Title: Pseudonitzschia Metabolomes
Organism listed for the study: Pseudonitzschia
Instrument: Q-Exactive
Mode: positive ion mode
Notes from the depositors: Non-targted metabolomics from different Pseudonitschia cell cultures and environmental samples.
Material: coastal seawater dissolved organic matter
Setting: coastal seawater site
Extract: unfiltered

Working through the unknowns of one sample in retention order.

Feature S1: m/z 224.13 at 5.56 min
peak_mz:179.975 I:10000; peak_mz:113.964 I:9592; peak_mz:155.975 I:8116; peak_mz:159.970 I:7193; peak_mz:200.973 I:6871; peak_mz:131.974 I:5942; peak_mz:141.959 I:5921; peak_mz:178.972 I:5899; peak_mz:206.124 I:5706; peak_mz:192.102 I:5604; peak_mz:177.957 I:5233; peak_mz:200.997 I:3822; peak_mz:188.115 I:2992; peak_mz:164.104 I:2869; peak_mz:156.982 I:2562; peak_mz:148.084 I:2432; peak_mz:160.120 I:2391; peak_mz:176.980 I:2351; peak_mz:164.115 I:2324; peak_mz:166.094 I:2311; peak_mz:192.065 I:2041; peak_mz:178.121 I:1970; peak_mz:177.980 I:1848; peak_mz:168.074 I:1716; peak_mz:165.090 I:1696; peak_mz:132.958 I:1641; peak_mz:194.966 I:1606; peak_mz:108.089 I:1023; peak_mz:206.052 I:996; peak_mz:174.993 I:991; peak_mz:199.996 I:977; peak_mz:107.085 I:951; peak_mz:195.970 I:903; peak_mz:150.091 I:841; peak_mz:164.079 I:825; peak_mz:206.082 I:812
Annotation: No confident formula. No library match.

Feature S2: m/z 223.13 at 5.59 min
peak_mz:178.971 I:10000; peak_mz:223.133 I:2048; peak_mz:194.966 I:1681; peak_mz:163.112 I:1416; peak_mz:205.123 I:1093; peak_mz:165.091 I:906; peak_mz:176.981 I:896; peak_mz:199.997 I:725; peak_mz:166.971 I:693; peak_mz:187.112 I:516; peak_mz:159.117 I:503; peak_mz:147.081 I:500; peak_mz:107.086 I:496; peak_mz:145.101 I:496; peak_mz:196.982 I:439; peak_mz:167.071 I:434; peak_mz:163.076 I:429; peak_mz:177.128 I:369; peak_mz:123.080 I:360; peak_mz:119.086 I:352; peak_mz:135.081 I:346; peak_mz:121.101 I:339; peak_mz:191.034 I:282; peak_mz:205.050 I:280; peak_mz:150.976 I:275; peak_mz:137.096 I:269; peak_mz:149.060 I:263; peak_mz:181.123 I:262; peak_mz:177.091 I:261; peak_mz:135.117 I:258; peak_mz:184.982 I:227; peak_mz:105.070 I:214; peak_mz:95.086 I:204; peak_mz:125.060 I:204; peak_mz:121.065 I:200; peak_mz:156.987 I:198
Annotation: No confident formula. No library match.

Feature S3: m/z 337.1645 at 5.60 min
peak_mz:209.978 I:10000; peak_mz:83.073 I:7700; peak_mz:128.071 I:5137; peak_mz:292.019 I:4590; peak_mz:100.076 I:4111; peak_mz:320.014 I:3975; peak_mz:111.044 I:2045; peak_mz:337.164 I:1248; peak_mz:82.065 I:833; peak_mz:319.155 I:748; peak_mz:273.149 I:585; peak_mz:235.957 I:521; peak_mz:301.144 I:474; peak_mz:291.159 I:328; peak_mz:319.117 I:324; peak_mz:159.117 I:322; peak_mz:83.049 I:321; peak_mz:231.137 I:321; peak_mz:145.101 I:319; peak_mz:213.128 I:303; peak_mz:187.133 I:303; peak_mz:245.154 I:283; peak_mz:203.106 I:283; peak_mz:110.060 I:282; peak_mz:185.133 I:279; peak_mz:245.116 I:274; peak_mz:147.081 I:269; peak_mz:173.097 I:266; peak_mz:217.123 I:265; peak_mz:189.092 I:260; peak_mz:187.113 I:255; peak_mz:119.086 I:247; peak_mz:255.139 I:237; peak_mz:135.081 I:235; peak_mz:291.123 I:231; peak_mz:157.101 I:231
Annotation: By mass alone: 128.071 C6H10NO2+, 111.044 C6H7O2+, 100.076 C5H10NO+, 82.065 C5H8N+. No confident formula. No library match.

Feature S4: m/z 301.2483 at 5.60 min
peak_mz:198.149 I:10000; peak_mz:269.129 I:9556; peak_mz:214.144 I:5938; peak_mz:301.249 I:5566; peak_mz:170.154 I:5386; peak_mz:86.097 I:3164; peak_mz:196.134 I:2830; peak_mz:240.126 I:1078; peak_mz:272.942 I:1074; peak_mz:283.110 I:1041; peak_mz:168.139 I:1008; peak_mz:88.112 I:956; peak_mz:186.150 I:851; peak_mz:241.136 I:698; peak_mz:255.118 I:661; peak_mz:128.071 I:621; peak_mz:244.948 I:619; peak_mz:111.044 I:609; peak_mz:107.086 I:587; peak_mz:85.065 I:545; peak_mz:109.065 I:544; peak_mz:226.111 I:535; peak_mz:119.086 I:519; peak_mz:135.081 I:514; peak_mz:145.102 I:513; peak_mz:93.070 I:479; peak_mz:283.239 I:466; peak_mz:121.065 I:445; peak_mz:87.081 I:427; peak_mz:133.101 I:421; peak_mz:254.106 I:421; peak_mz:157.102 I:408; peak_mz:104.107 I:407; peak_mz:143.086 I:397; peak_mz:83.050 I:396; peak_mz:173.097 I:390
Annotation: By mass alone: 170.154 C10H20NO+, 168.139 C10H18NO+, 128.071 C6H10NO2+, 107.086 C8H11+, 88.112 C5H14N+, 86.097 C5H12N+, 85.065 C5H9O+. No confident formula. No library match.

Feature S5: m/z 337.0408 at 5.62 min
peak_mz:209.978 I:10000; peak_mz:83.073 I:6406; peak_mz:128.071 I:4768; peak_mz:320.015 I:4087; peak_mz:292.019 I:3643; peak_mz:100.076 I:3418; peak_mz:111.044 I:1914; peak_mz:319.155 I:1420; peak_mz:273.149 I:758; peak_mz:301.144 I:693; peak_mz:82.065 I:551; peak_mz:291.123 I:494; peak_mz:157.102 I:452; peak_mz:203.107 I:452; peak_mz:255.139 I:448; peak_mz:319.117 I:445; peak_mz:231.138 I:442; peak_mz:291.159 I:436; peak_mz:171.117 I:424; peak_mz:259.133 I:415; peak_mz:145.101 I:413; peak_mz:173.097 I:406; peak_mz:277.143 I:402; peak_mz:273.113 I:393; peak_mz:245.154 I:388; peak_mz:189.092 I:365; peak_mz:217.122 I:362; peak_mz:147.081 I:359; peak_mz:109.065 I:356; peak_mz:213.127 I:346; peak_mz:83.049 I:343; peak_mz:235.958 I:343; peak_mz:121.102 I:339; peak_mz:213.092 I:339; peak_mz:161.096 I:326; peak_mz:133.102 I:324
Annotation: By mass alone: 128.071 C6H10NO2+, 111.044 C6H7O2+, 100.076 C5H10NO+, 82.065 C5H8N+. No confident formula. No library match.

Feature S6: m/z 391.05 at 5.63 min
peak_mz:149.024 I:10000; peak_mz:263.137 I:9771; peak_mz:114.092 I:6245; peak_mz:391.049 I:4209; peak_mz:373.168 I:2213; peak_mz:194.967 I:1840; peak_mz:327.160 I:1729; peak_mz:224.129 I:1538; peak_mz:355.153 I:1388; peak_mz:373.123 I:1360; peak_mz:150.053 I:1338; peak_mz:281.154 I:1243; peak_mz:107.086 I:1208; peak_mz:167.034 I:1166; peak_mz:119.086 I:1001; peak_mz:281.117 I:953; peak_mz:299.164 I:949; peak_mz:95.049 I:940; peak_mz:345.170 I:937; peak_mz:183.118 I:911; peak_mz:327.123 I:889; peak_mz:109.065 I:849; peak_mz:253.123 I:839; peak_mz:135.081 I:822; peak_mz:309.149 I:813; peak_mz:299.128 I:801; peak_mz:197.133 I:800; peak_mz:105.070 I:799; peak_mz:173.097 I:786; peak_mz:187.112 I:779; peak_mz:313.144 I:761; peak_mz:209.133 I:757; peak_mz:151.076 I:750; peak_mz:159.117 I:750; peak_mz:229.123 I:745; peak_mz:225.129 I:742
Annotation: By mass alone: 159.117 C12H15+, 135.081 C9H11O+, 119.086 C9H11+, 114.092 C6H12NO+, 109.065 C7H9O+, 107.086 C8H11+, 105.070 C8H9+, 95.049 C6H7O+. No confident formula. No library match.

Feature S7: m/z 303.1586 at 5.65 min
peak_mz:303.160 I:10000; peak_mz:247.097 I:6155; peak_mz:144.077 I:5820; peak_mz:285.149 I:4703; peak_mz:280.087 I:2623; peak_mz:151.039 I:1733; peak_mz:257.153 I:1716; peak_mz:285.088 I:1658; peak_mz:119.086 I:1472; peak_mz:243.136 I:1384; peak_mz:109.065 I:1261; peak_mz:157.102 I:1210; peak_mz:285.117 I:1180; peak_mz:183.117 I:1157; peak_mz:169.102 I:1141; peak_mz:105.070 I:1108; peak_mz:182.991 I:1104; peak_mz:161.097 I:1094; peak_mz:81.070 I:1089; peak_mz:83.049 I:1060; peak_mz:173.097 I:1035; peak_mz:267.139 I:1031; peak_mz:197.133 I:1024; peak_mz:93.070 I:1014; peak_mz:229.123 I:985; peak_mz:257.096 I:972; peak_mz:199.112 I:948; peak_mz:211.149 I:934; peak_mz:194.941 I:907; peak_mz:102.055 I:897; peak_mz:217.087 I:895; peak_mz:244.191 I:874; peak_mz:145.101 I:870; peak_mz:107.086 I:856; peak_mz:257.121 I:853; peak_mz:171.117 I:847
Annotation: By mass alone: 171.117 C13H15+, 169.102 C13H13+, 157.102 C12H13+, 145.101 C11H13+, 144.077 C5H10N3O2+, 119.086 C9H11+, 109.065 C7H9O+, 107.086 C8H11+, 105.070 C8H9+, 102.055 C4H8NO2+, 93.070 C7H9+, 83.049 C5H7O+, 81.070 C6H9+. No confident formula. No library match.

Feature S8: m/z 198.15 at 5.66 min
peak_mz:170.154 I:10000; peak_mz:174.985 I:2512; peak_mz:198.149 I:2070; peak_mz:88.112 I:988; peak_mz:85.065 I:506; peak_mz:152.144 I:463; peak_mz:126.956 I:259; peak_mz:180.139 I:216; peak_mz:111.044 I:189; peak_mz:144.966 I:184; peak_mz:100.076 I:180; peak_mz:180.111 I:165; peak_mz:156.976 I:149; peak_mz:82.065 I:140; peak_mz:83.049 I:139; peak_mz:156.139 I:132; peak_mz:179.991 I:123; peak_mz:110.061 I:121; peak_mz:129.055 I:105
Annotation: By mass alone: 170.154 C10H20NO+, 88.112 C5H14N+, 85.065 C5H9O+. No confident formula. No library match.

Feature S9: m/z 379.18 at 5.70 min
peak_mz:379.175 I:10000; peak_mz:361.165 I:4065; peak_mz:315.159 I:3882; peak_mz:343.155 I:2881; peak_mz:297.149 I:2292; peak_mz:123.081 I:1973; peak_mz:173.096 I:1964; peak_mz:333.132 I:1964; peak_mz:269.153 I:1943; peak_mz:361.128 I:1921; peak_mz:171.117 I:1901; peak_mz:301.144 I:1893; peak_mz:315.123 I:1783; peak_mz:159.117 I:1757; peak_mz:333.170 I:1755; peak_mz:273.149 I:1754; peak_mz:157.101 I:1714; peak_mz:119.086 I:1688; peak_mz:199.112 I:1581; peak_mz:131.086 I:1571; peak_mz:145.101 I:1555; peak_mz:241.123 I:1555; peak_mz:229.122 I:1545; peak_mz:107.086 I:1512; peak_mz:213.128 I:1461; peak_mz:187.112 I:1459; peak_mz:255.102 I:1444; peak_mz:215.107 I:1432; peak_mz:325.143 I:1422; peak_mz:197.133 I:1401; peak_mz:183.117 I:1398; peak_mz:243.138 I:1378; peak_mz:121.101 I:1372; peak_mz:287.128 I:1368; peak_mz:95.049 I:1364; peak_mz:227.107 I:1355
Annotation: Probably not a sample metabolite as such: calcium adduct ion, CaC16H34NO4Cl+.

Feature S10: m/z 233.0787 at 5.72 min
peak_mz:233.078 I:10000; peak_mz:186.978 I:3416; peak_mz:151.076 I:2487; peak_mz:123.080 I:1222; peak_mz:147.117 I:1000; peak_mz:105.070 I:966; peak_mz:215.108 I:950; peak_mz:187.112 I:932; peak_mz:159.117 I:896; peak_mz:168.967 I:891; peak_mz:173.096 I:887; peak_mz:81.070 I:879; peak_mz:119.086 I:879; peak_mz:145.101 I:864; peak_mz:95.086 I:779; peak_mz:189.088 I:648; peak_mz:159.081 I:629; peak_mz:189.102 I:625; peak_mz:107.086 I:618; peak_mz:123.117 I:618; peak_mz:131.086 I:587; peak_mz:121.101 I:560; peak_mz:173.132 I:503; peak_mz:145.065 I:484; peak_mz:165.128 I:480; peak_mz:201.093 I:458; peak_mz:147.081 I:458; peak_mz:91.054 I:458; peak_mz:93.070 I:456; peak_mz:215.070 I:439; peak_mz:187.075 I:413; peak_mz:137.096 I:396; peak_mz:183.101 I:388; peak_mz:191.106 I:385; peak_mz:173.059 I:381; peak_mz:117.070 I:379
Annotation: By mass alone: 131.086 C10H11+, 123.080 C8H11O+, 121.101 C9H13+, 119.086 C9H11+, 117.070 C9H9+, 107.086 C8H11+, 105.070 C8H9+, 95.086 C7H11+, 93.070 C7H9+, 91.054 C7H7+, 81.070 C6H9+. No confident formula. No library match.

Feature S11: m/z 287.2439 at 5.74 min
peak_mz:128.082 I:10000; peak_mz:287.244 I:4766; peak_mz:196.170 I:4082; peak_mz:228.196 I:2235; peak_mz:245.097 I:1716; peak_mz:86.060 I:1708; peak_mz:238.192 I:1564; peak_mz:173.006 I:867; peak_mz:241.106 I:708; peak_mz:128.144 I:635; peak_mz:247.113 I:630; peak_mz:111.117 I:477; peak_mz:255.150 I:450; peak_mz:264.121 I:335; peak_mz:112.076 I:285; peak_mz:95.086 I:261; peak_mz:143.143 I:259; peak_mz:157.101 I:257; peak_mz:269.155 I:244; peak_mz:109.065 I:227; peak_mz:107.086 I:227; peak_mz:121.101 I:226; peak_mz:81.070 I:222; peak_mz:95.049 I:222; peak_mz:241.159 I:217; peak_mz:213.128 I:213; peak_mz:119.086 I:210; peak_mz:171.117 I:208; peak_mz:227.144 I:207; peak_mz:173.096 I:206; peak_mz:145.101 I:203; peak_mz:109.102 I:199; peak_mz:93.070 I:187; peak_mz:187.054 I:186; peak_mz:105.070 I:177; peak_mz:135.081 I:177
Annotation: By mass alone: 128.144 C8H18N+, 128.082 C5H10N3O+, 86.060 C4H8NO+. No confident formula. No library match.

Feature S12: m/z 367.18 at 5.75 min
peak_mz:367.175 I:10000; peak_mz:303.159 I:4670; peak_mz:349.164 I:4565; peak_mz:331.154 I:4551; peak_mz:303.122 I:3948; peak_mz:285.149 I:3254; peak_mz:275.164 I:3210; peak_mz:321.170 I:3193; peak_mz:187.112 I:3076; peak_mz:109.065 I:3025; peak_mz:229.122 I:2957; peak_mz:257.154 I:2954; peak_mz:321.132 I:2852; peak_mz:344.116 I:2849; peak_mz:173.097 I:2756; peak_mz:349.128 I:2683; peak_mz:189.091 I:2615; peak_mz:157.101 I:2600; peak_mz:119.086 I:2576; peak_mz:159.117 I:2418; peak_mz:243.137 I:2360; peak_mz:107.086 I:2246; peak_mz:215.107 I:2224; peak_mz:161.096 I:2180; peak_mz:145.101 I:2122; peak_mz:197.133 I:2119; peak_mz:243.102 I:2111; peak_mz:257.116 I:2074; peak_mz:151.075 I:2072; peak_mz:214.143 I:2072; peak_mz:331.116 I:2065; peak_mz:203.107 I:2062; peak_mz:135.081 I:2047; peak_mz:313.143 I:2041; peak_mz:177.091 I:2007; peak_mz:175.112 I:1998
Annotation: Probably not a sample metabolite as such: calcium adduct ion, CaC18H31O5+.

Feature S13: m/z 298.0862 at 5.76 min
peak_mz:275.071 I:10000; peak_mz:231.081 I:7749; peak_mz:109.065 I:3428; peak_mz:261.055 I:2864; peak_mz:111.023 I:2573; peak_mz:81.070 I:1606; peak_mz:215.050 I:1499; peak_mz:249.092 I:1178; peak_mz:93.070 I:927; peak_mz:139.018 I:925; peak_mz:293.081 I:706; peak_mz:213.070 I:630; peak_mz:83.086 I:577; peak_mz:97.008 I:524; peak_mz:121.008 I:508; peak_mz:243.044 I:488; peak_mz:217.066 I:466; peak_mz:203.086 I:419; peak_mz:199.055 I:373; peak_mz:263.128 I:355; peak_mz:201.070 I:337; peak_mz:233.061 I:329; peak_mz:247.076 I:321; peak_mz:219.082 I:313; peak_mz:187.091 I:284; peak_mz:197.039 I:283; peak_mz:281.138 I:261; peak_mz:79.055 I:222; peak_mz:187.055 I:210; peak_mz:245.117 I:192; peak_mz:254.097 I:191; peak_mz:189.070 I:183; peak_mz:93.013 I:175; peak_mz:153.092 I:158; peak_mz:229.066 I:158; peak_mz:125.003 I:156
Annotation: By mass alone: 109.065 C7H9O+, 93.070 C7H9+, 83.086 C6H11+, 81.070 C6H9+. No confident formula. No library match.

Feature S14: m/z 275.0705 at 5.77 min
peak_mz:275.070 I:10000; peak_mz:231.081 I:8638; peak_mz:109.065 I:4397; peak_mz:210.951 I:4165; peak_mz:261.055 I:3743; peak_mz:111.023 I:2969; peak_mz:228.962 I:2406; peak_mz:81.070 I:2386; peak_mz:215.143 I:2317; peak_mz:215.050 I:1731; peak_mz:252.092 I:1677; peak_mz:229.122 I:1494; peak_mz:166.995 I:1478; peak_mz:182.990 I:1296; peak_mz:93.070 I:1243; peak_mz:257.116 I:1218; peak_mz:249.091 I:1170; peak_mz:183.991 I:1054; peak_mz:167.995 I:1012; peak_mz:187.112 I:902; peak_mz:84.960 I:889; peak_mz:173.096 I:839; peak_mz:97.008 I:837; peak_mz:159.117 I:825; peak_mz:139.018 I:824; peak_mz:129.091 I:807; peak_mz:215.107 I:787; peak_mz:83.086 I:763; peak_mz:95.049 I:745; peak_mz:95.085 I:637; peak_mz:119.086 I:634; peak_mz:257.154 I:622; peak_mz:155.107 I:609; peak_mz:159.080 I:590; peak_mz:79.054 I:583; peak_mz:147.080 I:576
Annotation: By mass alone: 155.107 C9H15O2+, 129.091 C7H13O2+, 119.086 C9H11+, 109.065 C7H9O+, 95.085 C7H11+, 95.049 C6H7O+, 93.070 C7H9+, 83.086 C6H11+, 81.070 C6H9+, 79.054 C6H7+. No confident formula. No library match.

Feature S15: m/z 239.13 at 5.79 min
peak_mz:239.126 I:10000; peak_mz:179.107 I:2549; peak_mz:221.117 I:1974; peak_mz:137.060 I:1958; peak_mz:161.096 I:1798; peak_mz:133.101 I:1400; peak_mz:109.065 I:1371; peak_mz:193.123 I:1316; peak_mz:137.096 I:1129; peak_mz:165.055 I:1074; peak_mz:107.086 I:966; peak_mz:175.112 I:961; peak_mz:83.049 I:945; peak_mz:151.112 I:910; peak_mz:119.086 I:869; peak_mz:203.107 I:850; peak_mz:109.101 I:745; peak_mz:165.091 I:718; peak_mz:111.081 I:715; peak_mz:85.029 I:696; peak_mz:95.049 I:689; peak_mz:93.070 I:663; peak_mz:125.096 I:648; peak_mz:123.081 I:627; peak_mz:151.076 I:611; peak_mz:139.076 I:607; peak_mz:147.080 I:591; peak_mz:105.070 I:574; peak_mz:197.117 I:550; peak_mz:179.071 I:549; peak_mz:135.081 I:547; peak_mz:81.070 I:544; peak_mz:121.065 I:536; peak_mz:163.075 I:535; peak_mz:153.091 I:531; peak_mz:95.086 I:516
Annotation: By mass alone: 151.112 C10H15O+, 151.076 C9H11O2+, 135.081 C9H11O+, 133.101 C10H13+, 121.065 C8H9O+, 119.086 C9H11+, 111.081 C7H11O+, 109.101 C8H13+, 107.086 C8H11+, 105.070 C8H9+, 95.086 C7H11+, 93.070 C7H9+, 85.029 C4H5O2+, 81.070 C6H9+. No confident formula. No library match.

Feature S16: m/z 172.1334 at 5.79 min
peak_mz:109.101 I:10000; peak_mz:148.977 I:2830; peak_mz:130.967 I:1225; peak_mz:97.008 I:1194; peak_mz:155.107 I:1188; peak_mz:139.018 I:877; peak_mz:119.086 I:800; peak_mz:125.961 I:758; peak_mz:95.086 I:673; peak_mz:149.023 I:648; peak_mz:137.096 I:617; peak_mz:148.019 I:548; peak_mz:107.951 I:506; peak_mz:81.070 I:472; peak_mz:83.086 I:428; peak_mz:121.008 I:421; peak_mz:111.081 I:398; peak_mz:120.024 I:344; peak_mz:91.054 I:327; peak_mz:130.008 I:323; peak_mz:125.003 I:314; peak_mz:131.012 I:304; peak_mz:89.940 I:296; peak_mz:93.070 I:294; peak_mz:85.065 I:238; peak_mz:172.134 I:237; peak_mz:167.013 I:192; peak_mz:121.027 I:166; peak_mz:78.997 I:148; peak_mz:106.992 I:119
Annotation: By mass alone: 155.107 C9H15O2+, 109.101 C8H13+, 95.086 C7H11+. No confident formula. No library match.
